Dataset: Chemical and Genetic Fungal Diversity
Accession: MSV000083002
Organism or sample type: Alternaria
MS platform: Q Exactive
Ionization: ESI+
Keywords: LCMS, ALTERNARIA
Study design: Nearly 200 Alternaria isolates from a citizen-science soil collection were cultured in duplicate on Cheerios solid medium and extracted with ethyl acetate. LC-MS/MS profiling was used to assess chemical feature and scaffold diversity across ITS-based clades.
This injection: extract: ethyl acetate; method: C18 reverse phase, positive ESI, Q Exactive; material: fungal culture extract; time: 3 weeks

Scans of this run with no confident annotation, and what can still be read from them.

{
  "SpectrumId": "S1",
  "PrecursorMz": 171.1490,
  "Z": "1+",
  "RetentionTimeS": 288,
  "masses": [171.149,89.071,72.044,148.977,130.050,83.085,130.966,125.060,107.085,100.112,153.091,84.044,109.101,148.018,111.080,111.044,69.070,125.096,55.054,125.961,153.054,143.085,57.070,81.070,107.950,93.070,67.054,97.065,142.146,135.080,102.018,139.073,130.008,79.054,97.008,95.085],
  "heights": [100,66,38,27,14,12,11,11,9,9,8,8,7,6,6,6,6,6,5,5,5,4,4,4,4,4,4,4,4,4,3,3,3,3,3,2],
  "ann": ["precursor","C3H9N2O+","C3H6NO+","","","C6H11+","","","C8H11+","C6H14N+","","C4H6NO+","C8H13+","","C7H11O+","","C5H9+","C8H13O+","C4H7+","","","","C4H9+","C6H9+","","C7H9+","C5H7+","C6H9O+","","","","","","C6H7+","",""]
}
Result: Tentative composition C9H19N2O+.
Chance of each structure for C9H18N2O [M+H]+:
  3-Cyclohexyl-1,1-dimethylurea, CN(C)C(=O)NC1CCCCC1: 0.37
  not listed: 0.63

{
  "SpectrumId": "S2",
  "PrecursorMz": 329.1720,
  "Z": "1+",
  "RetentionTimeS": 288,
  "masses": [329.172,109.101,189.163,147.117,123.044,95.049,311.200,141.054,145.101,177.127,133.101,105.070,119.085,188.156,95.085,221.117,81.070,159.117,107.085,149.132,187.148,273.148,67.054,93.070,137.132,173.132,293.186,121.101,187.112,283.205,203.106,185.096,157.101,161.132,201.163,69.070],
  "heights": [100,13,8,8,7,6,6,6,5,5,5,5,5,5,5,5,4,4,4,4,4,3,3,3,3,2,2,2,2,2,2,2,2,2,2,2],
  "ann": ["precursor","C8H13+","C14H21+","C11H15+","C7H7O2+","C6H7O+","","C7H9O3+","C11H13+","C12H17O+","C10H13+","C8H9+","C9H11+","C14H20+•","C7H11+","C13H17O3+","C6H9+","C12H15+","C8H11+","C11H17+","C14H19+","C17H21O3+","C5H7+","C7H9+","C10H17+","C13H17+","","","C13H15O+","","C13H15O2+","C13H13O+","C12H13+","C12H17+","C15H21+","C5H9+"]
}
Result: C18H26NaO4+; most likely C18H26O4 as [M+Na]+. No structure assigned.

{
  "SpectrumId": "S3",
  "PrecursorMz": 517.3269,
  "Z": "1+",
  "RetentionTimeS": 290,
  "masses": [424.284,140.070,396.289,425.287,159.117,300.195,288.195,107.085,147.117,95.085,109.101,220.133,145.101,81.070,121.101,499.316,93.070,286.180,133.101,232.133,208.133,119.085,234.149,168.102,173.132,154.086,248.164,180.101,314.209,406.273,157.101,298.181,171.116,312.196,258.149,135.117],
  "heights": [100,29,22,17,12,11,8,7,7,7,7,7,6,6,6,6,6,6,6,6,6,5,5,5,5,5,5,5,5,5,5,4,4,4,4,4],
  "ann": ["C27H38NO3+","C7H10NO2+","C26H38NO2+","","C12H15+","C19H26NO2+","C18H26NO2+","C8H11+","C11H15+","C7H11+","C8H13+","C13H18NO2+","C11H13+","C6H9+","","C29H43N2O5+","C7H9+","C18H24NO2+","C10H13+","C14H18NO2+","C12H18NO2+","C9H11+","C14H20NO2+","C9H14NO2+","C13H17+","C8H12NO2+","C15H22NO2+","C10H14NO2+","","C27H36NO2+","C12H13+","C19H24NO2+","C13H15+","C20H26NO2+","",""]
}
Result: C29H45N2O6+; most likely C29H44N2O6 as [M+H]+. No structure assigned.

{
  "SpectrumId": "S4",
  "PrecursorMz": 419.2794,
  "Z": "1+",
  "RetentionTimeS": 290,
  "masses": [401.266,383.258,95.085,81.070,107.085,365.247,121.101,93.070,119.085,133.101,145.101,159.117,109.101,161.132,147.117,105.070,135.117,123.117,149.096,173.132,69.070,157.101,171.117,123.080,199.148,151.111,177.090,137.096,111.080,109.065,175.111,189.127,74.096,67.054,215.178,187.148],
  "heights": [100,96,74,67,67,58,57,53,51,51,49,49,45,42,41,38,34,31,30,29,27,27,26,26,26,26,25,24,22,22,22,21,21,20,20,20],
  "ann": ["","C25H35O3+","C7H11+","C6H9+","C8H11+","C25H33O2+","","C7H9+","C9H11+","C10H13+","C11H13+","C12H15+","C8H13+","C12H17+","C11H15+","C8H9+","C10H15+","C9H15+","C10H13O+","C13H17+","C5H9+","C12H13+","C13H15+","C8H11O+","C15H19+","C10H15O+","C11H13O2+","C9H13O+","C7H11O+","C7H9O+","C12H15O+","C13H17O+","","C5H7+","C16H23+","C14H19+"]
}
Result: C25H39O5+; most likely C25H38O5 as [M+H]+. No structure assigned.

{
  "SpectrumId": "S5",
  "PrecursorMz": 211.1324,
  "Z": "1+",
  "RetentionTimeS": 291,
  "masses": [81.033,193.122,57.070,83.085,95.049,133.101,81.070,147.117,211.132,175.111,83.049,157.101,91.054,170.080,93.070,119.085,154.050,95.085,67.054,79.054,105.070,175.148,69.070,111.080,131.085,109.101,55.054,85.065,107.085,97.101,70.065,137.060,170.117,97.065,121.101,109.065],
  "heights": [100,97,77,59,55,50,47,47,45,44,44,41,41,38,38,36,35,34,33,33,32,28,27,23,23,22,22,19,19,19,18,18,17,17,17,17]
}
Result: Neutral losses: H2O to 193.122, 2 H2O to 175.111, 3 H2O to 157.101, CH2O2 + H2O to 147.117. Low-mass fragments fit 170.117 C9H16NO2+, 147.117 C11H15+, 137.060 C8H9O2+, 133.101 C10H13+, 119.085 C9H11+, 111.080 C7H11O+, 109.101 C8H13+, 109.065 C7H9O+, 107.085 C8H11+, 105.070 C8H9+, 97.101 C7H13+, 97.065 C6H9O+, 95.085 C7H11+, 95.049 C6H7O+, 93.070 C7H9+, 91.054 C7H7+, 85.065 C5H9O+, 83.085 C6H11+, 83.049 C5H7O+, 81.070 C6H9+, 81.033 C5H5O+, 79.054 C6H7+, 69.070 C5H9+, 67.054 C5H7+, 57.070 C4H9+, 55.054 C4H7+. Possible markers: 91.054 (benzyl or tropylium). No formula scored well. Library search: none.

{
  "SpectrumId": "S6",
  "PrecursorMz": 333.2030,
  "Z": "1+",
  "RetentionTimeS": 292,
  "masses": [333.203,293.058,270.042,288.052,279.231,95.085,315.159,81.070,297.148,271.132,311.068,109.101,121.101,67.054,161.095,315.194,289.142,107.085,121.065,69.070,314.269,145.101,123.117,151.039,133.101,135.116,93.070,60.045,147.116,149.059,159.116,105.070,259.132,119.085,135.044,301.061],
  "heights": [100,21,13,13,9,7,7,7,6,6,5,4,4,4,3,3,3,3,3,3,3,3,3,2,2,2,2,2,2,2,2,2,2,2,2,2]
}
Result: C18H30NaO4+; most likely C18H30O4 as [M+Na]+. No structure assigned.

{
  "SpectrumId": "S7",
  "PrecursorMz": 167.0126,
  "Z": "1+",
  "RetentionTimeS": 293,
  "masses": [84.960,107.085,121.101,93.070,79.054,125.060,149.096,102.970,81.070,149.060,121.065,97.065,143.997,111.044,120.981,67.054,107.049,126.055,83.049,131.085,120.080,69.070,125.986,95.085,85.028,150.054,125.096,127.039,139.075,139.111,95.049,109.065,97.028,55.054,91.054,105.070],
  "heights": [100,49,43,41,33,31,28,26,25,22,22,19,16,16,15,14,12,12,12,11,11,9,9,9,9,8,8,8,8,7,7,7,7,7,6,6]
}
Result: Reads as inorganic or metal-containing ion. This scan alone may not settle the call.

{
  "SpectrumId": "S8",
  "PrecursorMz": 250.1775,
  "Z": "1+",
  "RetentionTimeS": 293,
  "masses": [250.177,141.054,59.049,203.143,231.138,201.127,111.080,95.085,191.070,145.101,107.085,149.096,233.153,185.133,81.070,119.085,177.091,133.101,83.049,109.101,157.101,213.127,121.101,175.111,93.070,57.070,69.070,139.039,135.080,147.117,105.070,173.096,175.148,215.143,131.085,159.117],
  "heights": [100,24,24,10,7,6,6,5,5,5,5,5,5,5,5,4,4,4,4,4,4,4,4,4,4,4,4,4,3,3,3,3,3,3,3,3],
  "ann": ["precursor","","C3H7O+","","","","C7H11O+","C7H11+","","C11H13+","C8H11+","C10H13O+","","","C6H9+","C9H11+","","C10H13+","C5H7O+","C8H13+","","","","","C7H9+","C4H9+","C5H9+","","C9H11O+","C11H15+","C8H9+","","C13H19+","","C10H11+","C12H15+"]
}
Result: Composition C13H25NNaO2+; not identified further. Another ion of the same compound would help confirm this.

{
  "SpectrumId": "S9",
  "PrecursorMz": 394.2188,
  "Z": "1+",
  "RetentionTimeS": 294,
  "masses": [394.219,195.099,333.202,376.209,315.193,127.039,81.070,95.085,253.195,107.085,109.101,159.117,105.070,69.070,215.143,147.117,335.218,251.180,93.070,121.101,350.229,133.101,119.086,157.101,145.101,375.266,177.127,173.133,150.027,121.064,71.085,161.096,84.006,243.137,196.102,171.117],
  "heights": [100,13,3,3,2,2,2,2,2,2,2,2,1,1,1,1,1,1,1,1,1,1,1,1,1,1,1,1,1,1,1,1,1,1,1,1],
  "ann": ["precursor","C9H16NaO3+","C18H30NaO4+","C19H31NNaO5+","C18H28NaO3+","C6H7O3+","C6H9+","C7H11+","","C8H11+","C8H13+","C12H15+","C8H9+","C5H9+","C15H19O+","C11H15+","C18H32NaO4+","","C7H9+","","C18H33NNaO4+","C10H13+","C9H11+","C12H13+","C11H13+","","C12H17O+","C13H17+","","C8H9O+","C5H11+","C11H13O+","CH3NNaO2+","C16H19O2+","","C13H15+"]
}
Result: Tentative composition C19H33NNaO6+.

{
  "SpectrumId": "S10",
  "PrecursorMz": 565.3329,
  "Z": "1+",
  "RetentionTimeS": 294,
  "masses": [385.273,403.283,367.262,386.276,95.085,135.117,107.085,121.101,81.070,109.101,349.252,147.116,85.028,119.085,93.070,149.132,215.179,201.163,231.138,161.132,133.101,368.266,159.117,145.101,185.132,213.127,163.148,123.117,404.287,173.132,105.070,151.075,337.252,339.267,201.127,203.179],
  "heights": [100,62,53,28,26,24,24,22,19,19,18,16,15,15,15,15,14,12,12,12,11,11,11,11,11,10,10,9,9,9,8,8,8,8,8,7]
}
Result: Low-mass fragments fit 173.132 C13H17+, 163.148 C12H19+, 161.132 C12H17+, 159.117 C12H15+, 149.132 C11H17+, 147.116 C11H15+, 145.101 C11H13+, 135.117 C10H15+, 133.101 C10H13+, 123.117 C9H15+, 119.085 C9H11+, 109.101 C8H13+, 107.085 C8H11+, 105.070 C8H9+, 95.085 C7H11+, 93.070 C7H9+, 85.028 C4H5O2+, 81.070 C6H9+. No formula scored well. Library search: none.

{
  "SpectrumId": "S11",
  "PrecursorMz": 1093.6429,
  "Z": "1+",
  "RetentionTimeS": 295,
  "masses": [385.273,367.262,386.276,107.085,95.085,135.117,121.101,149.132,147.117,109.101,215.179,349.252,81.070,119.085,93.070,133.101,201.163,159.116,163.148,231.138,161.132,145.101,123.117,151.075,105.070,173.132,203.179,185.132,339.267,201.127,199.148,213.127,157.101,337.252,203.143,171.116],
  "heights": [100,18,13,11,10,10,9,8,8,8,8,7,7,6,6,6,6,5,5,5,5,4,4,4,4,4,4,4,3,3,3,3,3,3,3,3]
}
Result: Low-mass fragments fit 163.148 C12H19+, 159.116 C12H15+, 149.132 C11H17+, 147.117 C11H15+, 135.117 C10H15+, 133.101 C10H13+, 119.085 C9H11+, 109.101 C8H13+, 107.085 C8H11+, 95.085 C7H11+, 93.070 C7H9+, 81.070 C6H9+. No formula scored well. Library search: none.

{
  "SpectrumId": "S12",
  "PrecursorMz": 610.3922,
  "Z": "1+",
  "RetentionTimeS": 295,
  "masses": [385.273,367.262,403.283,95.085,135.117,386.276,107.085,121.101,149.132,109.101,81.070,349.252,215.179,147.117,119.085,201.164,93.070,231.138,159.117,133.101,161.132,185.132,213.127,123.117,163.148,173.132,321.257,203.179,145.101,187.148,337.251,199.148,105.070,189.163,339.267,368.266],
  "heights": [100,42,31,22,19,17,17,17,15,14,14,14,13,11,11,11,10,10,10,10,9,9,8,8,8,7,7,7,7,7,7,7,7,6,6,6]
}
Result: Low-mass fragments fit 173.132 C13H17+, 163.148 C12H19+, 161.132 C12H17+, 159.117 C12H15+, 149.132 C11H17+, 147.117 C11H15+, 145.101 C11H13+, 135.117 C10H15+, 133.101 C10H13+, 123.117 C9H15+, 119.085 C9H11+, 109.101 C8H13+, 107.085 C8H11+, 105.070 C8H9+, 95.085 C7H11+, 93.070 C7H9+, 81.070 C6H9+. No formula scored well. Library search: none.

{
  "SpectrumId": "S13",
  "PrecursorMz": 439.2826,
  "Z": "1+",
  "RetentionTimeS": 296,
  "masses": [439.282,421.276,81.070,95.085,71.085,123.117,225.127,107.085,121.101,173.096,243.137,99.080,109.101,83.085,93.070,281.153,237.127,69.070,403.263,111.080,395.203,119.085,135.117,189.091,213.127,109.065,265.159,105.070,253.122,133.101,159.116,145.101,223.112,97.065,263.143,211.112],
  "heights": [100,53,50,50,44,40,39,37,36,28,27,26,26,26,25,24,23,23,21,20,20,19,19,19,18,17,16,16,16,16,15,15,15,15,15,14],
  "ann": ["precursor","","C6H9+","C7H11+","C5H11+","C9H15+","C16H17O+","C8H11+","","C12H13O+","C16H19O2+","C6H11O+","C8H13+","C6H11+","C7H9+","C19H21O2+","C17H17O+","C5H9+","C28H35O2+","C7H11O+","","C9H11+","C10H15+","C12H13O2+","C15H17O+","C7H9O+","C19H21O+","C8H9+","C17H17O2+","C10H13+","C12H15+","C11H13+","C16H15O+","C6H9O+","C19H19O+","C15H15O+"]
}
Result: Composition C28H39O4+; not identified further.

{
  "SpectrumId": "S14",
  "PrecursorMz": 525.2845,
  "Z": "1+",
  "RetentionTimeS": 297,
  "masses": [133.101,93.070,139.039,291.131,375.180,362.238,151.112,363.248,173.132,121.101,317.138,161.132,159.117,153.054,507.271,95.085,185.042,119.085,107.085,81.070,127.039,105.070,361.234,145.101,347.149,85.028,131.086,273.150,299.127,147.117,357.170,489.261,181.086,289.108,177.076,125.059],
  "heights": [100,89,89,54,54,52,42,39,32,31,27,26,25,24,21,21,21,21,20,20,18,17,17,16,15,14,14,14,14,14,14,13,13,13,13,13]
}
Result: Low-mass fragments fit 173.132 C13H17+, 161.132 C12H17+, 159.117 C12H15+, 153.054 C8H9O3+, 151.112 C10H15O+, 147.117 C11H15+, 145.101 C11H13+, 139.039 C7H7O3+, 133.101 C10H13+, 131.086 C10H11+, 127.039 C6H7O3+, 125.059 C7H9O2+, 119.085 C9H11+, 107.085 C8H11+, 105.070 C8H9+, 95.085 C7H11+, 93.070 C7H9+, 85.028 C4H5O2+, 81.070 C6H9+. No formula scored well. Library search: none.

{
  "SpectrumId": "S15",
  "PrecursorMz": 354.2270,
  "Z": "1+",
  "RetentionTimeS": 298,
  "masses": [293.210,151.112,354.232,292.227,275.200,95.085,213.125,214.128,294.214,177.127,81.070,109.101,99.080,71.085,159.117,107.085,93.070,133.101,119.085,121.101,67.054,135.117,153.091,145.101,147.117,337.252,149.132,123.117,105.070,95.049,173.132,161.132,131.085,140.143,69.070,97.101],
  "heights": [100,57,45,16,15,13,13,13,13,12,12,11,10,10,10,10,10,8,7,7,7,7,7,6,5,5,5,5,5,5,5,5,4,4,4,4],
  "ann": ["C18H29O3+","C10H15O+","","C18H30NO2+","C18H27O2+","C7H11+","","","","C12H17O+","C6H9+","C8H13+","C6H11O+","C5H11+","C12H15+","C8H11+","C7H9+","C10H13+","C9H11+","","C5H7+","C10H15+","C9H13O2+","C11H13+","C11H15+","","C11H17+","C9H15+","C8H9+","C6H7O+","C13H17+","C12H17+","C10H11+","C9H18N+","C5H9+","C7H13+"]
}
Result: Tentative composition C19H32NO5+.

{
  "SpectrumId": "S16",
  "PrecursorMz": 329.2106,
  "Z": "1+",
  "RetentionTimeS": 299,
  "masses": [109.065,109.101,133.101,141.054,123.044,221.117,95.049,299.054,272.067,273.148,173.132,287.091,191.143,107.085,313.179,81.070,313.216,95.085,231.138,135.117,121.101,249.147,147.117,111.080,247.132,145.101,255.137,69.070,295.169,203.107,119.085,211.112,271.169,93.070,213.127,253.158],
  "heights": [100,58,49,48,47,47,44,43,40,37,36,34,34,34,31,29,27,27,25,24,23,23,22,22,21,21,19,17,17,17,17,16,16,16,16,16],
  "ann": ["C7H9O+","C8H13+","C10H13+","C7H9O3+","C7H7O2+","C13H17O3+","C6H7O+","","","C17H21O3+","C13H17+","","C13H19O+","C8H11+","C20H25O3+","C6H9+","","C7H11+","C15H19O2+","C10H15+","","C15H21O3+","C11H15+","C7H11O+","C15H19O3+","C11H13+","C17H19O2+","C5H9+","C20H23O2+","C13H15O2+","C9H11+","C15H15O+","C18H23O2+","C7H9+","C15H17O+","C18H21O+"]
}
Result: C21H29O3+; most likely C21H28O3 as [M+H]+. No structure assigned.
